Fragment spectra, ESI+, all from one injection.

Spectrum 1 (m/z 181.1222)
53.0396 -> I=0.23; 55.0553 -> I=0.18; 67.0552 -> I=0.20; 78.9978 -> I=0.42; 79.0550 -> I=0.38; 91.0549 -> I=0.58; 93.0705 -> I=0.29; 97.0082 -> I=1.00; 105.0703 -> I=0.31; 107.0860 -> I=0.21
Likely formula C11H16O2 ([M+H]+, ion C11H17O2+). Confidence 0.73. Retention 6.1 min.
Possible structures for C11H16O2 [M+H]+ (probability): Dihydroactinidiolide, CC1(C)CCCC2(C)OC(=O)C=C12 (11%); 6,6,8-trimethyl-2-oxabicyclo[3.3.1]non-7-en-3-one, CC1=CC(C)(C)C2CC(=O)OC1C2 (3%); 5-methyl-6-[(1E,3E)-penta-1,3-dienyl]oxan-2-one, CC=CC=CC1OC(=O)CCC1C (3%); other (83%)

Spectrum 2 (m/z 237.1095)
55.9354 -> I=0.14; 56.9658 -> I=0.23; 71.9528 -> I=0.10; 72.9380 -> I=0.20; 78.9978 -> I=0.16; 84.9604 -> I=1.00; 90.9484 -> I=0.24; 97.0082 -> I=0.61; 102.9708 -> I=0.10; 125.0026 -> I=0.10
Best ion formula, uncertain: C11H18NaO4+. This ion alone may not settle the call. Some main peaks are unassigned, so the spectrum may be mixed. Retention 6.1 min.

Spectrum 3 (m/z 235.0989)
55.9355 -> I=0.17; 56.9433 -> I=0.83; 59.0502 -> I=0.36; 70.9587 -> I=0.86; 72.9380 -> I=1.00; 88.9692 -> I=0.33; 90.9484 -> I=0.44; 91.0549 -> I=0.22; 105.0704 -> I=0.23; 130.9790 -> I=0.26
Reads as iron adduct ion (FeC9H23O3+). Confidence 0.78. Retention 6.1 min.

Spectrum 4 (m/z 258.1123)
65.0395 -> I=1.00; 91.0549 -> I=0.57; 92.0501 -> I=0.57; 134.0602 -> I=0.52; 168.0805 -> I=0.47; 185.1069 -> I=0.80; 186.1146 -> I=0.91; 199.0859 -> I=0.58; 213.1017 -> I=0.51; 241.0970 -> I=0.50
Small ions: 92.0501 C6H6N+, 91.0549 C7H7+. Commonly read as 91.0549 (benzyl or tropylium), though other structures fit. No confident formula. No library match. Retention 6.2 min.

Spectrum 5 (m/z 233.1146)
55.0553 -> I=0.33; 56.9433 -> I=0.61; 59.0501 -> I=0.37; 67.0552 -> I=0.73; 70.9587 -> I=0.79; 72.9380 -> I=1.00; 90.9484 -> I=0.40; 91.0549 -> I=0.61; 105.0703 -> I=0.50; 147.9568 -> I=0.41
Small ions: 105.0703 C8H9+, 91.0549 C7H7+. Commonly read as 91.0549 (benzyl or tropylium), though other structures fit. No confident formula. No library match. Retention 6.3 min.

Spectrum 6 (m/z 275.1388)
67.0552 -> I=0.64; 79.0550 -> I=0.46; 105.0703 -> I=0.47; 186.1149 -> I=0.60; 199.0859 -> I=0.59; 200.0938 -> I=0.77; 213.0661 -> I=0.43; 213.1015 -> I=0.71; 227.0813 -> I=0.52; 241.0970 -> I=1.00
Peaks explained: 105.0703 C8H9+, 79.0550 C6H7+, 67.0552 C5H7+. Best ion formula, uncertain: C15H19N2O3+. Retention 6.3 min.

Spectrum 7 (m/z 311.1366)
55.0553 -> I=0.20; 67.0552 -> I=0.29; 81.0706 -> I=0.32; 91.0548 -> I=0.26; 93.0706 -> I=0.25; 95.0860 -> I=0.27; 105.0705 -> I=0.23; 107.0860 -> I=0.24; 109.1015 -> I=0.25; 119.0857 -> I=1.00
Small ions: 119.0857 C9H11+, 109.1015 C8H13+, 107.0860 C8H11+, 105.0705 C8H9+, 95.0860 C7H11+, 93.0706 C7H9+, 91.0548 C7H7+, 81.0706 C6H9+. Commonly read as 91.0548 (benzyl or tropylium), though other structures fit. No confident formula. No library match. Retention 6.3 min.

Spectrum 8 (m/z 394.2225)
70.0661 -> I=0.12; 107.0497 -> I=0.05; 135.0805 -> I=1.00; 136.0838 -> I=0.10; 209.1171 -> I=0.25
Fragments: 135.0805 C9H11O+, 107.0497 C7H7O+. Likely Bisphenol A bis(2,3-dihydroxypropyl) ether, CC(C)(c1ccc(OCC(O)CO)cc1)c1ccc(OCC(O)CO)cc1 (C21H28O6, [M+NH4]+). Class: Benzene and substituted derivatives. Confidence 0.88. Retention 6.3 min.
Possible structures for C21H28O6 [M+NH4]+ (probability): Bisphenol A bis(2,3-dihydroxypropyl) ether, CC(C)(c1ccc(OCC(O)CO)cc1)c1ccc(OCC(O)CO)cc1 (88%); other (12%)

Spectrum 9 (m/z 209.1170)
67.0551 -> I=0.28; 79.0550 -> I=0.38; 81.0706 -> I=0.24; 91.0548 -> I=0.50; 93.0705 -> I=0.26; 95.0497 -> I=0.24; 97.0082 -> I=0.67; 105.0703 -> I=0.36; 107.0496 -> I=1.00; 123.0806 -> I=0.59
Fragments: 123.0806 C8H11O+, 107.0496 C7H7O+, 105.0703 C8H9+, 91.0548 C7H7+, 79.0550 C6H7+, 67.0551 C5H7+. Likely formula C12H16O3 ([M+H]+, ion C12H17O3+). Confidence 0.82. Retention 6.4 min.

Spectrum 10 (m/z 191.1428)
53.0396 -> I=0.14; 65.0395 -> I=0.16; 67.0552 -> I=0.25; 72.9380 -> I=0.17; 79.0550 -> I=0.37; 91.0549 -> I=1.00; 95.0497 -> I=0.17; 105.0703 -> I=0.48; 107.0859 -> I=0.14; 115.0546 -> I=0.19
Likely formula C13H18O ([M+H]+, ion C13H19O+). Confidence 0.77. Retention 6.4 min.

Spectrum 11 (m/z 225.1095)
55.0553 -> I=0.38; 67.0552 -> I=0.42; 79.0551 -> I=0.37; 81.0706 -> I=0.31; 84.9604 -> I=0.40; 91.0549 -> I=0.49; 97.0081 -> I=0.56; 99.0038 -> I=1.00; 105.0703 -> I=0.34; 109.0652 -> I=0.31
Likely formula C10H18O4 ([M+Na]+, ion C10H18NaO4+). This ion alone may not settle the call. Confidence 0.89. Retention 6.5 min.

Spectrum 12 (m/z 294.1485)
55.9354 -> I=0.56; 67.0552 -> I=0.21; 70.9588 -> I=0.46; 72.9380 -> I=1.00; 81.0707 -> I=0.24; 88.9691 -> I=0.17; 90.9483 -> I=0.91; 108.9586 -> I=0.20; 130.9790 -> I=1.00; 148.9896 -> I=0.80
Reads as iron adduct ion (FeC13H29NONa+). Confidence 0.71. Retention 6.5 min.

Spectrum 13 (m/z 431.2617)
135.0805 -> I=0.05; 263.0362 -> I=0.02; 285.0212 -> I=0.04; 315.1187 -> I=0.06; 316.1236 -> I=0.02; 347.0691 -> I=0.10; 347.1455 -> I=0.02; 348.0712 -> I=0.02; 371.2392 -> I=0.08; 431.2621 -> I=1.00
No confident formula. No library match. Retention 6.5 min.

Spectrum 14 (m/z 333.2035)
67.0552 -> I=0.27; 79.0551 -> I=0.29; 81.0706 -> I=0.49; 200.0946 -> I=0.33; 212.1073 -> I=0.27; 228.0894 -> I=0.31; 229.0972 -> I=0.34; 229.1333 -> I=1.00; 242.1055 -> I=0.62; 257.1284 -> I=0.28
Small ions: 81.0706 C6H9+, 79.0551 C6H7+. No confident formula. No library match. Retention 6.5 min.

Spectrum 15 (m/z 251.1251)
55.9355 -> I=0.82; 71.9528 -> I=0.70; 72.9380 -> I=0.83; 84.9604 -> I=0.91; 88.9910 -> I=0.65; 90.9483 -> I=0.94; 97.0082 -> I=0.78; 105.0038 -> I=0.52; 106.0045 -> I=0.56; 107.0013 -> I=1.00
No confident formula. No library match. Retention 6.6 min.

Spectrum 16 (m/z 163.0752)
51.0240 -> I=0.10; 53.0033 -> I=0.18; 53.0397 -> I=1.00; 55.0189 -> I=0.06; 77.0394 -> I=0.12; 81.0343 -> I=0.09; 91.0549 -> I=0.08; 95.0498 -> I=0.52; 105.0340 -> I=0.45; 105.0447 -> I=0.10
Likely formula C10H10O2 ([M+H]+, ion C10H11O2+). Confidence 0.74. Retention 6.6 min.
Possible structures for C10H10O2 [M+H]+ (probability): Allyl benzoate, C=CCOC(=O)c1ccccc1 (9%); 2-(oxiran-2-yl)-1-phenylethanone, O=C(CC1CO1)c1ccccc1 (6%); other (85%)

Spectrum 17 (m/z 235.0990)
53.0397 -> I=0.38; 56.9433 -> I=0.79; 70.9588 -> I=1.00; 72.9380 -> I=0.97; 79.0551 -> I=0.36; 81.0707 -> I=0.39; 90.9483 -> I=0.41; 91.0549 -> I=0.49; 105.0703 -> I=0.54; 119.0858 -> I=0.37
Reads as iron adduct ion (FeC9H23O3+). Confidence 0.78. Retention 6.8 min.

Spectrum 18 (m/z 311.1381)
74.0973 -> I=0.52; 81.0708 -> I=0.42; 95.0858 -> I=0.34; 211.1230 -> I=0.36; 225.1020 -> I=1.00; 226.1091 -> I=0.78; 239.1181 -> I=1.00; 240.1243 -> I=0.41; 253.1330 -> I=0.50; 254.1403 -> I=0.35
Small ions: 95.0858 C7H11+, 81.0708 C6H9+, 74.0973 C4H12N+. No confident formula. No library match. Retention 6.8 min.

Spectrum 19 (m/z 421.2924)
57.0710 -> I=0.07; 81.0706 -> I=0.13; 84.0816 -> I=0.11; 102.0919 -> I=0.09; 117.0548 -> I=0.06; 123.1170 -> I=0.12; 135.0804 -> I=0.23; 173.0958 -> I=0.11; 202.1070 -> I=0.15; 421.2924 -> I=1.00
Small ions: 117.0548 C5H9O3+, 102.0919 C5H12NO+, 84.0816 C5H10N+, 81.0706 C6H9+. Commonly read as 84.0816 (lysine or pipecolate immonium), though other structures fit. No confident formula. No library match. Retention 6.8 min.

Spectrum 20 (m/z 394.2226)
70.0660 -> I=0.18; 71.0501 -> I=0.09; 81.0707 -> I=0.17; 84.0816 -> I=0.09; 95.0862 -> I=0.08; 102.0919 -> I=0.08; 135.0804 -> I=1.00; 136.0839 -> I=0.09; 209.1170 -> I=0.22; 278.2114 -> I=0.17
Likely Bisphenol A bis(2,3-dihydroxypropyl) ether, CC(C)(c1ccc(OCC(O)CO)cc1)c1ccc(OCC(O)CO)cc1 (C21H28O6, [M+NH4]+). Confidence 0.82. Retention 6.8 min.
Possible structures for C21H28O6 [M+NH4]+ (probability): Bisphenol A bis(2,3-dihydroxypropyl) ether, CC(C)(c1ccc(OCC(O)CO)cc1)c1ccc(OCC(O)CO)cc1 (82%); other (18%)

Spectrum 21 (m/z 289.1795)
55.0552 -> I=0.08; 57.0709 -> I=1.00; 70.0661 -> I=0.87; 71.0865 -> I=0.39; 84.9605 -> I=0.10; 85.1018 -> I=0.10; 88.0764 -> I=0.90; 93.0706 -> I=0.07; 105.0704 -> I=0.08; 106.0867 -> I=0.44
Small ions: 105.0704 C8H9+, 93.0706 C7H9+, 88.0764 C4H10NO+, 85.1018 C6H13+, 71.0865 C5H11+, 70.0661 C4H8N+. Commonly read as 70.0661 (proline immonium), though other structures fit. No confident formula. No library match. Retention 6.8 min.

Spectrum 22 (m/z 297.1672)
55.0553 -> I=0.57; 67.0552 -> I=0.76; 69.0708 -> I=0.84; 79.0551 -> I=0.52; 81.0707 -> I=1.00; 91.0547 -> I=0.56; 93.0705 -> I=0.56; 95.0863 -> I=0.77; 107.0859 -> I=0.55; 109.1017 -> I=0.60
Small ions: 109.1017 C8H13+, 107.0859 C8H11+, 95.0863 C7H11+, 93.0705 C7H9+, 91.0547 C7H7+, 81.0707 C6H9+, 79.0551 C6H7+. Commonly read as 91.0547 (benzyl or tropylium), though other structures fit. No confident formula. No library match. Retention 6.9 min.

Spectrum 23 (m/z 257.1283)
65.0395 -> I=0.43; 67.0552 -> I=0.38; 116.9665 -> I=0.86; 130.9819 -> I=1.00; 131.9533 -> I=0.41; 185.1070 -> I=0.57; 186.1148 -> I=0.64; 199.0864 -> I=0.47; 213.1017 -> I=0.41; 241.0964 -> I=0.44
Small ions: 67.0552 C5H7+. No confident formula. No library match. Retention 6.9 min.

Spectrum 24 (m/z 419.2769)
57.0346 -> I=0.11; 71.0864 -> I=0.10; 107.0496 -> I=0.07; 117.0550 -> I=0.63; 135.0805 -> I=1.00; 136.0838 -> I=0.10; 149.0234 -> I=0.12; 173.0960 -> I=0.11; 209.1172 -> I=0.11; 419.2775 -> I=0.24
Small ions: 117.0550 C5H9O3+, 107.0496 C7H7O+, 71.0864 C5H11+. No confident formula. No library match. Retention 6.9 min.

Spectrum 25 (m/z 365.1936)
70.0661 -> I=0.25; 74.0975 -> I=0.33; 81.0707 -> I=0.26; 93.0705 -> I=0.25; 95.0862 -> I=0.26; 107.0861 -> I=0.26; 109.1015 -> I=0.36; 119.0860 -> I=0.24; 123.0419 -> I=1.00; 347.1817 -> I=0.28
Small ions: 119.0860 C9H11+, 109.1015 C8H13+, 107.0861 C8H11+, 95.0862 C7H11+, 93.0705 C7H9+, 81.0707 C6H9+. No confident formula. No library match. Retention 6.9 min.

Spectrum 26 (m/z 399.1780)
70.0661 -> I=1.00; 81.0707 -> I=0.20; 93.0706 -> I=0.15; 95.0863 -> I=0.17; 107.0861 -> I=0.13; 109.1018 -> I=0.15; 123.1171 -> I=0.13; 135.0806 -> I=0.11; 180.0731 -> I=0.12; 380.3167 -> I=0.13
Small ions: 123.1171 C9H15+, 109.1018 C8H13+, 107.0861 C8H11+, 95.0863 C7H11+, 93.0706 C7H9+, 81.0707 C6H9+. No confident formula. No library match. Retention 6.9 min.

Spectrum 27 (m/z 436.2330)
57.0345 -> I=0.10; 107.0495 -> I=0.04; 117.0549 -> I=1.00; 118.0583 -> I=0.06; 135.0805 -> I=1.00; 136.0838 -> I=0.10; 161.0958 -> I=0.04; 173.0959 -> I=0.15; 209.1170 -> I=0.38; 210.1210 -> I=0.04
Best ion formula, uncertain: C23H34NO7+. This ion alone may not settle the call. Confidence 0.80. Retention 7.0 min.

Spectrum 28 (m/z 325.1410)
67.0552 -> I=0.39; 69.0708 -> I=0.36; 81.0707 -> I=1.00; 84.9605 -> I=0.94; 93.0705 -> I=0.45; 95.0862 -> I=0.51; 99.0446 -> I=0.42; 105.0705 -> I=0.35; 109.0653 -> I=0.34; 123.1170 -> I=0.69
Small ions: 109.0653 C7H9O+, 105.0705 C8H9+, 99.0446 C5H7O2+, 95.0862 C7H11+, 93.0705 C7H9+, 81.0707 C6H9+, 69.0708 C5H9+, 67.0552 C5H7+. No confident formula. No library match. Retention 7.0 min.

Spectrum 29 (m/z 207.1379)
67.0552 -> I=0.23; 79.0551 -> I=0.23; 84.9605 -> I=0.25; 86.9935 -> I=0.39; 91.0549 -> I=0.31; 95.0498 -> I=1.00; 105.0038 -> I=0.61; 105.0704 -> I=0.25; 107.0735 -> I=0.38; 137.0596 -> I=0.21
Best ion formula, uncertain: C13H19O2+. Confidence 0.78. Retention 7.0 min.

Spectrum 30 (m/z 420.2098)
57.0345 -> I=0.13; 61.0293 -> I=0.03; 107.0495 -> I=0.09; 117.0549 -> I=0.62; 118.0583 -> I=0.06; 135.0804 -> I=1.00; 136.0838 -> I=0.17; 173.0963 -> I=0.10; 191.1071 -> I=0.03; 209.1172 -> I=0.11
Likely formula C23H30O7 ([M+H]+, ion C23H31O7+). Class: Benzene and substituted derivatives. What was isolated is the M+1 isotope of that ion. Confidence 0.89. Retention 7.1 min.

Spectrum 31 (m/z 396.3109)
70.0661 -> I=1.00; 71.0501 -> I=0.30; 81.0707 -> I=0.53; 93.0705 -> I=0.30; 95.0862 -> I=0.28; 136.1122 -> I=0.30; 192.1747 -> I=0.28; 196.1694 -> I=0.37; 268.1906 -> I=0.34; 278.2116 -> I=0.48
Small ions: 95.0862 C7H11+, 93.0705 C7H9+, 81.0707 C6H9+, 71.0501 C4H7O+, 70.0661 C4H8N+. Commonly read as 70.0661 (proline immonium), though other structures fit. No confident formula. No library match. Retention 7.1 min.

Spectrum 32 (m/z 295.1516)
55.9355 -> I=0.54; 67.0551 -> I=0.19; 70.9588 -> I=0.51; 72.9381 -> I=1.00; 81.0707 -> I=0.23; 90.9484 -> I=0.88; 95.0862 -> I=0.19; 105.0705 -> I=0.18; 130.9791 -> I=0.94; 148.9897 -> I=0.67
Small ions: 105.0705 C8H9+, 95.0862 C7H11+, 81.0707 C6H9+, 67.0551 C5H7+. No confident formula. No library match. Retention 7.1 min.

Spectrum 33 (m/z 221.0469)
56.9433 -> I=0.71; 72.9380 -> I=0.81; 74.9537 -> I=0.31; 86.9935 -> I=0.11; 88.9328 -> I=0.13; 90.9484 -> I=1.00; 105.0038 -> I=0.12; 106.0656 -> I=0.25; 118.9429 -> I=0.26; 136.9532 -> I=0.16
Reads as inorganic or metal-containing ion. Confidence 0.80. Retention 7.2 min.

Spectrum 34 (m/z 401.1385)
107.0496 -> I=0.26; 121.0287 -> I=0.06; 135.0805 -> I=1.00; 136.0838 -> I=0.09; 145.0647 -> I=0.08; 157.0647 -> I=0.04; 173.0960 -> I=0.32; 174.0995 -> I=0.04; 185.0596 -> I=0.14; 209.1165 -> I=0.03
Small ions: 121.0287 C7H5O2+, 107.0496 C7H7O+. No confident formula. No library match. Retention 7.2 min.

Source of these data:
Species: Desmonostoc muscorum
MS platform: Q Exactive Focus
Preparation in this study: SPE fractionation with n-hexane, ethyl acetate and methanol; analysed on a Q Exactive Focus.
Method: Q Exactive Focus
Material: cyanobacterial biomass extract
Strain: LEGE 12446
Title: Desmonostoc muscorum LEGE 12446
